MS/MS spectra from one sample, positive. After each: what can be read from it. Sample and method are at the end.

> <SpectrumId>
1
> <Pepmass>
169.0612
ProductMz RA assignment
124.076 46
125.060 36
151.087 23
152.035 999 C7H6NO3+ loss of NH3
152.071 48
153.038 83
END
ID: Likely formula C7H8N2O3 ([M+H]+, ion C7H9N2O3+).

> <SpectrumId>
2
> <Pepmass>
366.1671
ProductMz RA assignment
70.066 90 C4H8N+
84.045 168 C4H6NO+
84.081 144 C5H10N+
86.097 144 C5H12N+
114.055 339 C5H8NO2+
120.081 231 C8H10N+
136.076 101 C8H10NO+
142.050 999 C6H8NO3+
157.061 129 C6H9N2O3+
159.113 213 C7H15N2O2+
166.087 181 C9H12NO2+
170.045 144 C7H8NO4+
175.072 82 C6H11N2O4+
203.067 86 C7H11N2O5+
230.082 100 C13H12NO3+
303.134 99 C16H19N2O4+ loss of CH5NO2
320.161 152 C16H22N3O4+ loss of CH2O2
366.167 239 C17H24N3O6+ precursor
END
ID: Likely formula C17H23N3O6 ([M+H]+, ion C17H24N3O6+).

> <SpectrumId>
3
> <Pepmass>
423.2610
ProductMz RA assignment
70.066 47 C4H8N+
72.081 42 C4H10N+
84.081 803 C5H10N+
85.084 28
86.097 177 C5H12N+
101.108 43 C5H13N2+
110.072 46 C5H8N3+
120.081 23
129.103 999 C6H13N2O+
130.106 54
136.076 233 C8H10NO+
144.081 59 C10H10N+
197.166 44 C11H21N2O+
242.187 53 C12H24N3O2+
249.160 35
295.166 28
423.261 142 C21H35N4O5+ precursor
END
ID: Likely formula C21H34N4O5 ([M+H]+, ion C21H35N4O5+). Likely class: Polypeptides.
Candidates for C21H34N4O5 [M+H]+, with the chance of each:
- Lys-Tyr-Leu, CC(C)CC(NC(=O)C(Cc1ccc(O)cc1)NC(=O)C(N)CCCCN)C(=O)O, p=0.30
- Lys-Tyr-Ile, CCC(C)C(NC(=O)C(Cc1ccc(O)cc1)NC(=O)C(N)CCCCN)C(=O)O, p=0.14
- something else, p=0.56

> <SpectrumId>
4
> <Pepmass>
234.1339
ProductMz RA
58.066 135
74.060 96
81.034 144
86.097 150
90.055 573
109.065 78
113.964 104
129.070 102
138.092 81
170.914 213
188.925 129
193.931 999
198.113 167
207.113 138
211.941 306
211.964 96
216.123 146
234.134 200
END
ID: Ion formula probably C10H20NO5+. This spectrum alone may not be enough to confirm it.

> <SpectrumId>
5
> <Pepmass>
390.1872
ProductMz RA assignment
57.070 98 C4H9+
71.086 137 C5H11+
84.045 269 C4H6NO+
86.097 367 C5H12N+
102.055 116 C4H8NO2+
129.066 52 C5H9N2O2+
132.102 434 C6H14NO2+
149.024 999 C8H5O3+
150.027 35
167.034 90 C8H7O4+
167.082 46 C8H11N2O2+
195.077 95 C9H11N2O3+
197.129 36
213.088 75 C9H13N2O4+
231.098 79 C9H15N2O5+
241.082 119 C10H13N2O5+
243.134 56 C11H19N2O4+
259.093 43 C10H15N2O6+
END
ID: [M+H]+ of C16H27N3O8; a weak lead is Glu-Glu-Ile, CCC(C)C(NC(=O)C(CCC(=O)O)NC(=O)C(N)CCC(=O)O)C(=O)O or something close to it.
Candidates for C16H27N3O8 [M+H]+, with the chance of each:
- Glu-Glu-Leu, CC(C)CC(NC(=O)C(CCC(=O)O)NC(=O)C(N)CCC(=O)O)C(=O)O, p=0.30
- Glu-Glu-Ile, CCC(C)C(NC(=O)C(CCC(=O)O)NC(=O)C(N)CCC(=O)O)C(=O)O, p=0.13
- something else, p=0.57

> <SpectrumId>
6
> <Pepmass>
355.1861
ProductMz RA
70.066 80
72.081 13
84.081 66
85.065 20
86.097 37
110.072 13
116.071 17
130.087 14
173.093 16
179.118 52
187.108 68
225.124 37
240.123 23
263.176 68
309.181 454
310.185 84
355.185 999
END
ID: Mass differences fit CH2O2 to 309.181. Tentative formulas, best first: C17H27N2O6+ 0.80. The first would be C17H26N2O6 as [M+H]+. Assuming C17H27N2O6+: fragment formulas: 309.181 C16H25N2O4+, 263.176 C15H23N2O2+, 240.123 C12H18NO4+, 225.124 C11H17N2O3+, 187.108 C8H15N2O3+, 179.118 C10H15N2O+, 86.097 C5H12N+, 85.065 C5H9O+, 84.081 C5H10N+, 70.066 C4H8N+.

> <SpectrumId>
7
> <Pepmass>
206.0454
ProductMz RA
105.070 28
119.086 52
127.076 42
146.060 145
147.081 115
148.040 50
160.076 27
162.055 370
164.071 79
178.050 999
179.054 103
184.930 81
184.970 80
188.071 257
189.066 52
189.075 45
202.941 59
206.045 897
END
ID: Likely calcium adduct ion: CaC5H11N4ONa+.

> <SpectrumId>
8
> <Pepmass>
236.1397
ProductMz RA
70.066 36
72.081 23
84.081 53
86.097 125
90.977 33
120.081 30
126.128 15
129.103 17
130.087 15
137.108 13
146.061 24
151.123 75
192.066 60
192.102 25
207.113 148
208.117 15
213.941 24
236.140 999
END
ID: Low-mass fragments fit 151.123 C9H15N2+, 137.108 C8H13N2+, 130.087 C6H12NO2+, 129.103 C6H13N2O+, 126.128 C8H16N+, 120.081 C8H10N+, 86.097 C5H12N+, 84.081 C5H10N+, 72.081 C4H10N+, 70.066 C4H8N+. Possible markers: 120.081 (phenylalanine immonium), 86.097 (leucine or isoleucine immonium), 84.081 (lysine or pipecolate immonium). Tentative formulas, best first: C12H18N3O2+ 0.22.

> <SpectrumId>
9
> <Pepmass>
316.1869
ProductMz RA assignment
60.045 53 C2H6NO+
70.066 470 C4H8N+
72.081 184 C4H10N+
84.081 113 C5H10N+
86.097 999 C5H12N+
114.067 65 C4H8N3O+
116.071 245 C5H10NO2+
157.097 275 C7H13N2O2+
173.129 195 C8H17N2O2+
185.093 141 C8H13N2O3+
187.124 69 C12H15N2+
199.181 321 C11H23N2O+
201.124 93 C9H17N2O3+
203.140 52 C9H19N2O3+
227.176 101 C12H23N2O2+ loss of C2H3NO3
229.155 214 C11H21N2O3+ loss of C3H5NO2
299.103 67
316.188 57 C14H26N3O5+ precursor
END
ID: [M+H]+ of C14H25N3O5; a weak lead is Ser-Leu-Pro, CC(C)CC(NC(=O)C(N)CO)C(=O)N1CCCC1C(=O)O or something close to it. Likely class: Carboxylic acids and derivatives.
Candidates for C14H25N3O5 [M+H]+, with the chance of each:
- Ser-Ile-Pro, CCC(C)C(NC(=O)C(N)CO)C(=O)N1CCCC1C(=O)O, p=0.17
- Ser-Leu-Pro, CC(C)CC(NC(=O)C(N)CO)C(=O)N1CCCC1C(=O)O, p=0.05
- Ile-Ser-Pro, CCC(C)C(N)C(=O)NC(CO)C(=O)N1CCCC1C(=O)O, p=0.05
- something else, p=0.73

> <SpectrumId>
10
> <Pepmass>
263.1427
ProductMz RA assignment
70.066 21
86.097 999 C5H12N+
87.100 58
104.053 33
122.072 378
133.032 37
144.048 94 C6H10NOS+
150.059 188 C5H12NO2S+
169.134 34
263.142 64 C11H23N2O3S+ precursor
END
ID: [M+H]+ of C11H22N2O3S; probably Leu-met, CSCCC(NC(=O)C(N)CC(C)C)C(=O)O or a near isomer. Likely class: Carboxylic acids and derivatives.
Candidates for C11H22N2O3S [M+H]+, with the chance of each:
- Leu-met, CSCCC(NC(=O)C(N)CC(C)C)C(=O)O, p=0.43
- H-Ile-Met-OH, CCC(C)C(N)C(=O)NC(CCSC)C(=O)O, p=0.08
- something else, p=0.49

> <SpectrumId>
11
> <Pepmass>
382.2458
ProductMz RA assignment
70.065 94 C4H8N+
72.081 70 C4H10N+
84.081 150 C5H10N+
86.097 166 C5H12N+
110.072 999 C5H8N3+
116.071 70 C5H10NO2+
120.081 80 C8H10N+
129.102 51 C6H13N2O+
130.087 62 C6H12NO2+
142.087 117 C7H12NO2+
148.113 43 C10H14N+
156.027 47
178.134 248 C10H16N3+
223.156 651 C11H19N4O+
224.159 112
251.151 439 C12H19N4O2+
252.154 91
382.245 119 C18H32N5O4+ precursor
END
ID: [M+H]+ of C18H31N5O4; a weak lead is CCC(C)C(NC(=O)C(NC(=O)C(N)Cc1cnc[nH]1)C(C)CC)C(=O)O or something close to it. Likely class: Polypeptides.
Candidates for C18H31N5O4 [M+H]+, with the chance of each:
- CC(C)CC(NC(=O)C(CC(C)C)NC(=O)C(N)Cc1cnc[nH]1)C(=O)O, p=0.16
- CCC(C)C(NC(=O)C(CC(C)C)NC(=O)C(N)Cc1cnc[nH]1)C(=O)O, p=0.08
- CCC(C)C(NC(=O)C(NC(=O)C(N)Cc1cnc[nH]1)C(C)CC)C(=O)O, p=0.08
- CCC(C)C(NC(=O)C(N)Cc1cnc[nH]1)C(=O)NC(CC(C)C)C(=O)O, p=0.06
- something else, p=0.62

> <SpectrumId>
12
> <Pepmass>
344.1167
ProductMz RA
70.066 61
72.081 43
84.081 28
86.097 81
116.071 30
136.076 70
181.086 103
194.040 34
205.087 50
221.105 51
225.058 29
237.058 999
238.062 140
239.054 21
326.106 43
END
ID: Tentative formulas, best first: C15H22NO6S+ 0.57. The first would be C15H21NO6S as [M+H]+. Assuming C15H22NO6S+: fragments: 326.106 C15H20NO5S+, 237.058 C12H13O3S+, 205.087 C12H13O3+, 181.086 C10H13O3+, 136.076 C8H10NO+, 86.097 C5H12N+, 72.081 C4H10N+, 70.066 C4H8N+.

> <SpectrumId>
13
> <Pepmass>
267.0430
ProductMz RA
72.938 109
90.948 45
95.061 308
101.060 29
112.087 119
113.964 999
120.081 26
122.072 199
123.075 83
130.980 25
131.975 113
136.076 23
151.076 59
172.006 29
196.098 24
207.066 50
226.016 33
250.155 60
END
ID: Likely iron adduct ion: FeC10H15N2O3+.

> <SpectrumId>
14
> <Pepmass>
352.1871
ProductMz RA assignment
70.066 71 C4H8N+
72.081 662 C4H10N+
84.081 127 C5H10N+
86.097 67 C5H12N+
116.071 143 C5H10NO2+
120.081 242 C8H10N+
136.076 211 C8H10NO+
143.082 81 C6H11N2O2+
143.118 999 C7H15N2O+
144.122 62
161.092 91 C6H13N2O3+
165.055 114 C9H9O3+
166.087 110 C9H12NO2+
171.113 305 C8H15N2O2+
182.082 230 C9H12NO3+
189.088 97 C7H13N2O4+
191.118 47 C11H15N2O+
352.186 124 C17H26N3O5+ precursor
END
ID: [M+H]+ of C17H25N3O5; a weak lead is Ala-Val-Tyr, CC(N)C(=O)NC(C(=O)NC(Cc1ccc(O)cc1)C(=O)O)C(C)C or something close to it.
Candidates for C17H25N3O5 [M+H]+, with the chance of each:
- Ala-Val-Tyr, CC(N)C(=O)NC(C(=O)NC(Cc1ccc(O)cc1)C(=O)O)C(C)C, p=0.52
- Val-Ala-Tyr, CC(NC(=O)C(N)C(C)C)C(=O)NC(Cc1ccc(O)cc1)C(=O)O, p=0.10
- Gly-Leu-Tyr, CC(C)CC(NC(=O)CN)C(=O)NC(Cc1ccc(O)cc1)C(=O)O, p=0.08
- something else, p=0.30

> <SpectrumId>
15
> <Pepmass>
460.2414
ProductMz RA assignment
70.066 175 C4H8N+
72.081 550 C4H10N+
84.045 313 C4H6NO+
84.081 227 C5H10N+
86.097 999 C5H12N+
101.071 233 C4H9N2O+
102.055 225 C4H8NO2+
116.071 180 C5H10NO2+
129.103 221 C6H13N2O+
132.102 66 C6H14NO2+
173.093 219 C7H13N2O3+
197.129 112 C10H17N2O2+
201.088 170 C8H13N2O4+
201.124 85 C9H17N2O3+
229.119 75 C10H17N2O4+
242.150 320 C11H20N3O3+
243.134 267 C11H19N2O4+
260.161 91 C11H22N3O4+
END
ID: Likely formula C19H33N5O8 ([M+H]+, ion C19H34N5O8+).

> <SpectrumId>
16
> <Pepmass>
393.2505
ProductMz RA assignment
70.066 38
72.081 123 C4H10N+
84.081 560 C5H10N+
85.084 26
86.097 65 C5H12N+
101.108 42 C5H13N2+
116.071 22
120.081 33
129.103 999 C6H13N2O+
130.106 69
144.081 40 C10H10N+
149.024 137 C8H5O3+
150.027 85
183.150 83 C10H19N2O+
228.171 76 C11H22N3O2+
265.155 29
393.250 143 C20H33N4O4+ precursor
END
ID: [M+H]+ of C20H32N4O4; probably Val-Lys-Phe, CC(C)C(N)C(=O)NC(CCCCN)C(=O)NC(Cc1ccccc1)C(=O)O or a near isomer. Likely class: Polypeptides.
Candidates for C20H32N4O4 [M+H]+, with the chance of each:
- Val-Lys-Phe, CC(C)C(N)C(=O)NC(CCCCN)C(=O)NC(Cc1ccccc1)C(=O)O, p=0.74
- something else, p=0.26

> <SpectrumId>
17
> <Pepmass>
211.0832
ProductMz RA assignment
69.070 18 C5H9+
70.066 17 C4H8N+
83.061 16 C4H7N2+
86.097 24
96.045 170 C5H6NO+
97.048 14
126.067 121 C5H8N3O+ loss of C3H3NO2
154.061 289 C6H8N3O2+ loss of C2H3NO
155.065 15
165.103 16
170.914 39
187.917 44
188.925 27
193.098 19
193.931 122
194.082 12
196.060 30 C7H8N4O3+•
211.083 999 C8H11N4O3+ precursor
END
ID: [M+H]+ of C8H10N4O3; a weak lead is 1,3,7-trimethyluric acid, Cn1c(=O)c2c(nc(O)n2C)n(C)c1=O or something close to it. Likely class: Imidazopyrimidines.
Candidates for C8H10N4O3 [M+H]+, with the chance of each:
- 1,3,7-trimethyluric acid, Cn1c(=O)c2c(nc(O)n2C)n(C)c1=O, p=0.36
- 1,7,9-trimethyl-3H-purine-2,6,8-trione, Cn1c(=O)[nH]c2c(c1=O)n(C)c(=O)n2C, p=0.18
- 1,3,9-trimethyluric acid, Cn1c(=O)c2[nH]c(=O)n(C)c2n(C)c1=O, p=0.12
- something else, p=0.34

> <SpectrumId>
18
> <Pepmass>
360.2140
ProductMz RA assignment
70.066 22
72.081 21
84.081 29
86.097 999 C5H12N+
87.100 57
129.103 62 C6H13N2O+
199.181 342 C11H23N2O+
200.185 42
203.103 21
227.176 132 C12H23N2O2+
247.129 88 C10H19N2O5+
END
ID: Likely formula C16H29N3O6 ([M+H]+, ion C16H30N3O6+).
Candidates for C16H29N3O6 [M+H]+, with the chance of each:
- Ile-Ile-Asp, CCC(C)C(N)C(=O)NC(C(=O)NC(CC(=O)O)C(=O)O)C(C)CC, p=0.11
- Ile-Leu-Asp, CCC(C)C(N)C(=O)NC(CC(C)C)C(=O)NC(CC(=O)O)C(=O)O, p=0.09
- Leu-Ile-Asp, CCC(C)C(NC(=O)C(N)CC(C)C)C(=O)NC(CC(=O)O)C(=O)O, p=0.08
- Leu-Leu-Asp, CC(C)CC(N)C(=O)NC(CC(C)C)C(=O)NC(CC(=O)O)C(=O)O, p=0.06
- something else, p=0.66

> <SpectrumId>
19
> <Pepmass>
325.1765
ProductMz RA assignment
55.055 85 C4H7+
70.066 48 C4H8N+
83.049 25
84.081 36 C5H10N+
86.097 21
101.060 154 C5H9O2+
120.081 28 C8H10N+
125.071 335 C6H9N2O+
180.114 27
207.113 20
220.120 23
225.124 624 C11H17N2O3+
226.127 78
237.058 46
243.146 26
263.103 19
309.181 18
325.176 999 C16H25N2O5+ precursor
END
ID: Ion formula probably C16H25N2O5+. This spectrum alone may not be enough to confirm it.

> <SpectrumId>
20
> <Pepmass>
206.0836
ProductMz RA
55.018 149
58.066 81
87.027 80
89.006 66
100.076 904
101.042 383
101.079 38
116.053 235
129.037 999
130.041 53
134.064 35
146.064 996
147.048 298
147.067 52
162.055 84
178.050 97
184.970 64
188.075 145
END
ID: Low-mass fragments fit 100.076 C5H10NO+, 58.066 C3H8N+, 55.018 C3H3O+.

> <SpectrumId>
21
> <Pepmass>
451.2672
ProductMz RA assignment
60.056 89
70.066 993 C4H8N+
72.081 107 C4H10N+
84.081 140 C5H10N+
86.097 326 C5H12N+
111.044 146 C6H7O2+
112.087 274 C5H10N3+
120.081 474 C8H10N+
129.103 110 C6H13N2O+
136.076 155 C8H10NO+
144.081 324 C10H10N+
157.109 248 C6H13N4O+
183.150 71 C10H19N2O+
225.171 347 C11H21N4O+
275.151 77 C14H19N4O2+
288.204 132 C12H26N5O3+
338.183 78 C15H24N5O4+
451.267 999 C21H35N6O5+ precursor
END
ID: Likely formula C21H34N6O5 ([M+H]+, ion C21H35N6O5+). Likely class: Polypeptides.
Candidates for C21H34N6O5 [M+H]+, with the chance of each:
- arginyl-isoleucyl-tyrosine, CCC(C)C(NC(=O)C(N)CCCNC(=N)N)C(=O)NC(Cc1ccc(O)cc1)C(=O)O, p=0.16
- Arg-Leu-Tyr, CC(C)CC(NC(=O)C(N)CCCN=C(N)N)C(=O)NC(Cc1ccc(O)cc1)C(=O)O, p=0.09
- something else, p=0.75

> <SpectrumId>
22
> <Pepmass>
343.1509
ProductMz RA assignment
70.066 767 C4H8N+
72.081 249 C4H10N+
84.081 203 C5H10N+
86.097 661 C5H12N+
116.071 317 C5H10NO2+
143.118 145 C7H15N2O+
185.093 145 C8H13N2O3+
200.140 655
220.097 299 C12H14NO3+
229.155 270 C11H21N2O3+
238.108 240 C12H16NO4+
262.108 288 C14H16NO4+ loss of CH7NO3
265.119 295 C13H17N2O4+ loss of C2H6O3
266.103 999 C13H16NO5+ loss of C2H7NO2
283.129 219 C13H19N2O5+ loss of C2H4O2
290.103 315 C15H16NO5+ loss of 2 H2O + NH3
308.113 553 C15H18NO6+ loss of H2O + NH3
309.145 182
END
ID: Ion formula probably C15H23N2O7+. This spectrum alone may not be enough to confirm it.

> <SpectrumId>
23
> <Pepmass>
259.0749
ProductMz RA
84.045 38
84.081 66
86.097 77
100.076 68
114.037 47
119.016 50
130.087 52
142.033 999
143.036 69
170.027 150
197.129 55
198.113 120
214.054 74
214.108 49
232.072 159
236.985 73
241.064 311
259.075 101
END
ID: Mass differences fit H2O to 241.064. Tentative formulas, best first: C10H15N2O4S+ 0.88. The first would be C10H14N2O4S as [M+H]+. Assuming C10H15N2O4S+: main product ions: 241.064 C10H13N2O3S+, 214.054 C9H12NO3S+, 170.027 C7H8NO2S+, 142.033 C6H8NOS+, 130.087 C6H12NO2+, 119.016 C4H7O2S+, 114.037 C5H8NS+, 100.076 C5H10NO+, 86.097 C5H12N+, 84.081 C5H10N+.

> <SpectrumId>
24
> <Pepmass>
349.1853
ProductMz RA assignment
70.066 62 C4H8N+
84.081 139 C5H10N+
86.097 131 C5H12N+
120.081 102 C8H10N+
144.081 120 C10H10N+
158.093 50 C6H12N3O2+
173.129 53 C8H17N2O2+
219.122 304 C9H16N4NaO+
220.106 458 C9H15N3NaO2+
265.128 189 C10H18N4NaO3+ loss of C5H8O
349.185 999 C15H26N4NaO4+ precursor
END
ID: Ion formula probably C15H26N4NaO4+. Likely class: Carboxylic acids and derivatives. This ion alone may not settle the call.

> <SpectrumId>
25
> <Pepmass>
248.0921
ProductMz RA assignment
60.081 208
81.034 74 C5H5O+
102.055 106 C4H8NO2+
119.050 68 C8H7O+
120.081 318 C8H10N+
121.076 319
123.044 208 C7H7O2+
124.087 116
146.061 168 C9H8NO+
147.045 117 C9H7O2+
165.055 187 C9H9O3+ loss of C4H5NO
188.071 328 C11H10NO2+ loss of C2H4O2
189.075 78
202.087 999 C12H12NO2+ loss of CH2O2
203.091 151
224.928 97
231.113 288
248.092 71 C13H14NO4+ precursor
END
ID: Likely formula C13H13NO4 ([M+H]+, ion C13H14NO4+).
Candidates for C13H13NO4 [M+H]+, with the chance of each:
- 2-(but-2-ynoylamino)-3-(4-hydroxyphenyl)propanoic acid, CC#CC(=O)NC(Cc1ccc(O)cc1)C(=O)O, p=0.33
- something else, p=0.67
